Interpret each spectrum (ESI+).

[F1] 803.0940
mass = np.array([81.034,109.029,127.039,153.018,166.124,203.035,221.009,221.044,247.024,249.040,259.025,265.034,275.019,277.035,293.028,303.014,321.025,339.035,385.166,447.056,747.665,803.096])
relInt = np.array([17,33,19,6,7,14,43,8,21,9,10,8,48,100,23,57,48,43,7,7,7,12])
ion = ["C5H5O+","C6H5O2+","C6H7O3+","C7H5O4+","","","","C11H9O5+","C12H7O6+","C12H9O6+","C13H7O6+","C12H9O7+","C13H7O7+","C13H9O7+","C13H9O8+","","C14H9O9+","C14H11O10+","","C20H15O12+","","C34H27O23+ precursor"]
What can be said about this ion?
C34H27O23+; most likely C34H26O23 as [M+H]+. No structure assigned. Likely class: Tannins. It comes off at 3.8 min.

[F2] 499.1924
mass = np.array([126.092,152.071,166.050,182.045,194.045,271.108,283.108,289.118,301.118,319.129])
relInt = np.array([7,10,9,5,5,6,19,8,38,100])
ion = ["C7H12NO+","C8H10NO2+","C8H8NO3+","C8H8NO4+","C9H8NO4+","C15H15N2O3+","","C15H17N2O4+","C16H17N2O4+","C16H19N2O5+"]
Best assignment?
C22H31N2O11+; most likely C22H30N2O11 as [M+H]+. No structure assigned. It comes off at 3.9 min.

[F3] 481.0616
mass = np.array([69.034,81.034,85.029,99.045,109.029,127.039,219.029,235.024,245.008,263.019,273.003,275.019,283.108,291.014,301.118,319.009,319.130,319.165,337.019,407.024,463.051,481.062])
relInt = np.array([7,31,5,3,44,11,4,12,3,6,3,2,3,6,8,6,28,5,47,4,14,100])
ion = ["C4H5O+","C5H5O+","C4H5O2+","C5H7O2+","C6H5O2+","C6H7O3+","C11H7O5+","C11H7O6+","","C12H7O7+","","C13H7O7+","","C13H7O8+","","","","","C14H9O10+","C17H11O12+ loss of C3H6O2","C20H15O13+ loss of H2O","C20H17O14+ precursor"]
Which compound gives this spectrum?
C20H17O14+; most likely C20H16O14 as [M+H]+. No structure assigned. It comes off at 3.9 min.

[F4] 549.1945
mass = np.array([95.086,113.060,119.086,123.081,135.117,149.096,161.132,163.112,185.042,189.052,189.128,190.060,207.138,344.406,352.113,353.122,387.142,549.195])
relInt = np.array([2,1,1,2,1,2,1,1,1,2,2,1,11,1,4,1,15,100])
ion = ["C7H11+","C6H9O2+","C9H11+","C8H11O+","C10H15+","C10H13O+","C12H17+","C11H15O+","C6H10NaO5+","C9H10NaO3+","C13H17O+","","C13H19O2+","","C15H21NaO8+•","","C19H24NaO7+","C25H34NaO12+ precursor"]
Annotation?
Ion formula probably C25H34NaO12+. It comes off at 3.9 min.

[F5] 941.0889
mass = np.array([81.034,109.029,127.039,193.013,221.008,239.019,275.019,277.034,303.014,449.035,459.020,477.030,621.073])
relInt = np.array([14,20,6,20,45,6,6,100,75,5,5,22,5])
ion = ["C5H5O+","C6H5O2+","C6H7O3+","C9H5O5+","","C10H7O7+","C13H7O7+","C13H9O7+","","C19H13O13+","C20H11O13+","C20H13O14+","C26H21O18+"]
Which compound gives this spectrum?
Ion formula probably C40H29O27+. It comes off at 4.0 min.

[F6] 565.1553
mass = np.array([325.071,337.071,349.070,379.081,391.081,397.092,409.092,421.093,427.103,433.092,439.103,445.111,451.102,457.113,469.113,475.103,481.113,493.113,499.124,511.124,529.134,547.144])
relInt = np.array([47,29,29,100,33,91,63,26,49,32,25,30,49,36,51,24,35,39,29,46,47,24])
ion = ["C18H13O6+","C19H13O6+","","","","C21H17O8+","","C23H17O8+","C22H19O9+","C24H17O8+","C23H19O9+","","C24H19O9+","C23H21O10+","C24H21O10+ loss of C2H8O4","C26H19O9+ loss of H10O5","C25H21O10+ loss of CH8O4","C26H21O10+ loss of H8O4","C25H23O11+ loss of CH6O3","C26H23O11+ loss of 3 H2O","C26H25O12+ loss of 2 H2O","C26H27O13+ loss of H2O"]
Annotation?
Ion formula C26H29O14+; adduct and structure open. It comes off at 4.0 min.

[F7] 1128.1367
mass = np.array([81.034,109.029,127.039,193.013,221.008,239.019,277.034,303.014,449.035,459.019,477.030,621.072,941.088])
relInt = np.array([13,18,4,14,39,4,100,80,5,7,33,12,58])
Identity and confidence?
Small ions: 109.029 C6H5O2+, 81.034 C5H5O+. No formula scored well. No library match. It comes off at 4.0 min.

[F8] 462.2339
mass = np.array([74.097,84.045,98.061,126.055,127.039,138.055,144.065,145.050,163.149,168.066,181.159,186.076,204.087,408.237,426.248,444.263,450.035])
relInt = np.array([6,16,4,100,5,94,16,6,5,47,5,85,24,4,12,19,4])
ion = ["C4H12N+","C4H6NO+","C5H8NO+","C6H8NO2+","C6H7O3+","C7H8NO2+","C6H10NO3+","C6H9O4+","C12H19+","C8H10NO3+","C12H21O+","C8H12NO4+","C8H14NO5+","","","",""]
Which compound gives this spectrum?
Ion formula probably C21H36NO10+. It comes off at 4.2 min.

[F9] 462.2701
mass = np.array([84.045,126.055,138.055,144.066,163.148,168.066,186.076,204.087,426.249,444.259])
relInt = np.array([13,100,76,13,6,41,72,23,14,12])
ion = ["C4H6NO+","C6H8NO2+","C7H8NO2+","C6H10NO3+","C12H19+","C8H10NO3+","C8H12NO4+","C8H14NO5+","C22H36NO7+ loss of 2 H2O","C22H38NO8+ loss of H2O"]
Identity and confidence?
C22H40NO9+; most likely C22H39NO9 as [M+H]+. No structure assigned. It comes off at 4.2 min.
Ranked candidates for C22H39NO9 [M+H]+: CC(=O)N(C(=O)CCCCCCCCCCCCC(=O)O)C1C(O)OC(CO)C(O)C1O (in silico) 12%; something else 88%

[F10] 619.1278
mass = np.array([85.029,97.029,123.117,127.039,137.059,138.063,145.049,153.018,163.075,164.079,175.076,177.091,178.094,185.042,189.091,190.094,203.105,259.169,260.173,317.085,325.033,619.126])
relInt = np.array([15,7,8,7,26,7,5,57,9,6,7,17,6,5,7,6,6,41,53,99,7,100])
ion = ["C4H5O2+","C5H5O2+","C9H15+","C6H7O3+","C8H9O2+","","C6H9O4+","C7H5O4+","C10H11O2+","","C11H11O2+","C11H13O2+","","C6H10NaO5+","C12H13O2+","","C11H16NaO2+","C17H23O2+","","C11H18NaO9+","","C26H28NaO16+ precursor"]
Identity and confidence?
Ion formula probably C26H28NaO16+. This scan alone may not settle the call. It comes off at 4.2 min.
Ranked candidates for C26H28O16 [M+Na]+: O=c1c(OC2OC(COC3OCC(O)(CO)C3O)C(O)C(O)C2O)c(-c2ccc(O)c(O)c2)oc2cc(O)cc(O)c12 8%; Quercetin 3-sambubioside, O=c1c(OC2OC(CO)C(O)C(O)C2OC2OCC(O)C(O)C2O)c(-c2ccc(O)c(O)c2)oc2cc(O)cc(O)c12 5%; O=c1c(O)c(-c2ccc(O)c(O)c2)oc2cc(OC3OC(CO)C(O)C(OC4OCC(O)C(O)C4O)C3O)cc(O)c12 5%; O=c1c(O)c(-c2ccc(O)c(O)c2)oc2cc(OC3OC(COC4OCC(O)C(O)C4O)C(O)C(O)C3O)cc(O)c12 5%; something else 77%

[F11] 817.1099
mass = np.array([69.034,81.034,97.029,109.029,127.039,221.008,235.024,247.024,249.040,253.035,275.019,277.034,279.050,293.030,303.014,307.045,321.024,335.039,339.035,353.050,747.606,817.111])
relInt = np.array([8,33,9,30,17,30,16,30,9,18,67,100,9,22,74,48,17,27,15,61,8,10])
ion = ["C4H5O+","C5H5O+","C5H5O2+","C6H5O2+","C6H7O3+","","C11H7O6+","C12H7O6+","C12H9O6+","C11H9O7+","C13H7O7+","C13H9O7+","C13H11O7+","C13H9O8+","","C14H11O8+","C14H9O9+","C15H11O9+","C14H11O10+","C15H13O10+","","C35H29O23+ precursor"]
Annotation?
C35H29O23+; most likely C35H28O23 as [M+H]+. No structure assigned. It comes off at 4.2 min.

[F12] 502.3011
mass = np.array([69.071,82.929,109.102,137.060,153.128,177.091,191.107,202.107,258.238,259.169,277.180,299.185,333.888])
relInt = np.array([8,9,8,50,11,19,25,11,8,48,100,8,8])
ion = ["C5H9+","","C8H13+","C8H9O2+","C10H17O+","C11H13O2+","C12H15O2+","C9H16NO4+","","C17H23O2+","","C16H27O5+",""]
Best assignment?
Ion formula probably C23H45NNaO9+. This ion alone may not settle the call. It comes off at 4.3 min.

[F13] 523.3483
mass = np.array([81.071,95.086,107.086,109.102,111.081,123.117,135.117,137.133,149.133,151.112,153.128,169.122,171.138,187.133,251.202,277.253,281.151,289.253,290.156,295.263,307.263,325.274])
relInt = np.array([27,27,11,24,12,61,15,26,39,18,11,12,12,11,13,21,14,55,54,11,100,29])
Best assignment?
Small ions: 153.128 C10H17O+, 149.133 C11H17+, 137.133 C10H17+, 135.117 C10H15+, 123.117 C9H15+, 111.081 C7H11O+, 109.102 C8H13+, 107.086 C8H11+, 95.086 C7H11+, 81.071 C6H9+. Formula candidates: C27H47N4O6+, score 0.19. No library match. It comes off at 4.4 min.

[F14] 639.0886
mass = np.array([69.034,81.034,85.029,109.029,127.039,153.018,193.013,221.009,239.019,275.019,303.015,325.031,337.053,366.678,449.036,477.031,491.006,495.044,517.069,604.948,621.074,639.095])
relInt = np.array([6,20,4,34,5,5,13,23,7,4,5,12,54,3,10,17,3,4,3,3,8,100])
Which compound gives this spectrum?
Small ions: 127.039 C6H7O3+, 109.029 C6H5O2+, 85.029 C4H5O2+, 81.034 C5H5O+, 69.034 C4H5O+. No formula scored well. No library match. It comes off at 4.4 min.

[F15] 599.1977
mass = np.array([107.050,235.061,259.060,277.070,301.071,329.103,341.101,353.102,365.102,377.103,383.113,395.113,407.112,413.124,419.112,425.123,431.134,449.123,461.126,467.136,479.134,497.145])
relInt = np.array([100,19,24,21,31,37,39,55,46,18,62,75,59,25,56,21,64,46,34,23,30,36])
ion = ["C7H7O+","C12H11O5+","C14H11O5+","C14H13O6+","C16H13O6+","C18H17O6+","C19H17O6+","","","","","","","","C24H19O7+","","C22H23O9+","C25H21O8+","","C25H23O9+","C26H23O9+","C26H25O10+"]
What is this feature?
[M+H]+ of C27H34O15; best candidate, uncertain: Phloretin + C-Hex, C-Hex, O=C(CCc1ccc(O)cc1)c1c(O)c(C2OC(CO)C(O)C(O)C2O)c(O)c(C2OC(CO)C(O)C(O)C2O)c1O. Likely class: Linear 1,3-diarylpropanoids. It comes off at 4.4 min.
Ranked candidates for C27H34O15 [M+H]+: Phloretin + C-Hex, C-Hex, O=C(CCc1ccc(O)cc1)c1c(O)c(C2OC(CO)C(O)C(O)C2O)c(O)c(C2OC(CO)C(O)C(O)C2O)c1O 52%; O=C(CCc1cc(C2OC(CO)C(O)C(O)C2O)c(O)c(C2OC(CO)C(O)C(O)C2O)c1)c1c(O)cc(O)cc1O 3%; something else 45%

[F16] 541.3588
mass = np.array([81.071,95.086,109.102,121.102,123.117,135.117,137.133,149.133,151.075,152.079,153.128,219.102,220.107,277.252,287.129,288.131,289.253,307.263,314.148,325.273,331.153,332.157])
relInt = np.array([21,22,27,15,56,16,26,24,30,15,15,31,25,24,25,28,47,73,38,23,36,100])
ion = ["C6H9+","C7H11+","C8H13+","C9H13+","C9H15+","C10H15+","C10H17+","C11H17+","C9H11O2+","","C10H17O+","C13H15O3+","","C19H33O+","C17H19O4+","","C20H33O+","","","","",""]
What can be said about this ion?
C26H53O11+; most likely C26H52O11 as [M+H]+. No structure assigned. This scan alone may not settle the call. It comes off at 4.4 min.

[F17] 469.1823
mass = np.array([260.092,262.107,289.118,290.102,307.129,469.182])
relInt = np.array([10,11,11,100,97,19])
ion = ["C14H14NO4+","C14H16NO4+","C15H17N2O4+","C15H16NO5+","C15H19N2O5+","C21H29N2O10+ precursor"]
Identity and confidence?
Ion formula probably C21H29N2O10+. This scan alone may not settle the call. It comes off at 4.4 min.

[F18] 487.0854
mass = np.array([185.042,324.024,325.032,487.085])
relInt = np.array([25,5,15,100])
ion = ["C6H10NaO5+","C15H9NaO7+•","C15H10NaO7+","C21H20NaO12+ precursor"]
Best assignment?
[M+Na]+ of C21H20O12; a weak lead is Hyperoside, O=c1c(OC2OC(CO)C(O)C(O)C2O)c(-c2ccc(O)c(O)c2)oc2cc(O)cc(O)c12 or something close to it. It comes off at 4.5 min.
Ranked candidates for C21H20O12 [M+Na]+: Hyperoside, O=c1c(OC2OC(CO)C(O)C(O)C2O)c(-c2ccc(O)c(O)c2)oc2cc(O)cc(O)c12 65%; Isoquercitroside, O=c1c(OC2OC(C(O)CO)C(O)C2O)c(-c2ccc(O)c(O)c2)oc2cc(O)cc(O)c12 8%; something else 27%

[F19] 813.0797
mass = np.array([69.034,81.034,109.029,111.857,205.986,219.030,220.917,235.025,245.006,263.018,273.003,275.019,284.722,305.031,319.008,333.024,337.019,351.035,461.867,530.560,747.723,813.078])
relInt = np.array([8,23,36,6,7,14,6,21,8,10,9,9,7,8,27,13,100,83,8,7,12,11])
ion = ["C4H5O+","C5H5O+","C6H5O2+","","","C11H7O5+","","C11H7O6+","","C12H7O7+","","C13H7O7+","","C14H9O8+","","C15H9O9+","C14H9O10+","C15H11O10+","","","","C35H25O23+ precursor"]
What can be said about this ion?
Ion formula probably C35H25O23+. It comes off at 4.6 min.

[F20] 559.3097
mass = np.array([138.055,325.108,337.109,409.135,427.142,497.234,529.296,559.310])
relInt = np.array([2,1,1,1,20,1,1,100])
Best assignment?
Ion formula probably C26H48NaO11+. This scan alone may not settle the call. It comes off at 4.6 min.

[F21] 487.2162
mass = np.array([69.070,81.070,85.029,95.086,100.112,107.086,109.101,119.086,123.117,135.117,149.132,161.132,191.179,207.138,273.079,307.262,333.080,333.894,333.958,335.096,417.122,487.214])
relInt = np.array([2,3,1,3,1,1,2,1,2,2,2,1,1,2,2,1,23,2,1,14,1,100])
ion = ["C5H9+","C6H9+","C4H5O2+","C7H11+","","C8H11+","C8H13+","C9H11+","C9H15+","C10H15+","C11H17+","C12H17+","C14H23+","C13H19O2+","","","C11H18NaO10+","","","","","C21H36NaO11+ precursor"]
Identity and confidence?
Ion formula probably C21H36NaO11+. It comes off at 4.7 min.

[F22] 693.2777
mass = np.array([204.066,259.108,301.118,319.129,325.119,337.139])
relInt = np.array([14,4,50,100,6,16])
ion = ["C11H10NO3+","C14H15N2O3+","C16H17N2O4+","C16H19N2O5+","C18H17N2O4+","C16H21N2O6+"]
What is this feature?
C35H41N4O11+; most likely C35H40N4O11 as [M+H]+. No structure assigned. It comes off at 4.7 min.
Ranked candidates for C35H40N4O11 [M+H]+: COC(=O)C1C(=O)c2c([nH]c(Cc3[nH]c(C=O)c(C)c3CCO)c2C)C1c1[nH]c(C=C2NC(=O)C(C(O)CO)=C2CO)c(C)c1CCC(=O)O (in silico) 11%; something else 89%

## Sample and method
Species: Geranium maculatum
Acquired on: Orbitrap Fusion
Sample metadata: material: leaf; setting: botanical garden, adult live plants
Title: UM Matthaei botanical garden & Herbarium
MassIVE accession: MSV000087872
